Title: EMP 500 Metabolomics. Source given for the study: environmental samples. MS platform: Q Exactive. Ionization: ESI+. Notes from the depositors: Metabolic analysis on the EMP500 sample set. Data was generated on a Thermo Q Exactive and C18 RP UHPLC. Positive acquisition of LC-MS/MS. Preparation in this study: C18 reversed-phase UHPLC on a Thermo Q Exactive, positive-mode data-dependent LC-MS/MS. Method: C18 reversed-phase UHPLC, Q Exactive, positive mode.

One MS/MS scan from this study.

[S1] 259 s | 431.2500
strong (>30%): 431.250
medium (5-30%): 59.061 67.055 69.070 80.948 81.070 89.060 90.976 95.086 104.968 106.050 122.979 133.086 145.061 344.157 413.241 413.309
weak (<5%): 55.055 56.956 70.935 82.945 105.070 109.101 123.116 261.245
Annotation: Losses from the precursor: H2O to 413.241. Low-mass fragments fit 145.061 C5H9N2O3+, 133.086 C6H13O3+, 123.116 C9H15+, 109.101 C8H13+, 106.050 C3H8NO3+, 105.070 C8H9+, 95.086 C7H11+, 89.060 C4H9O2+, 81.070 C6H9+, 69.070 C5H9+, 67.055 C5H7+, 59.061 C2H7N2+, 55.055 C4H7+. Formula candidates: C19H35N4O7+, score 0.08. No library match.
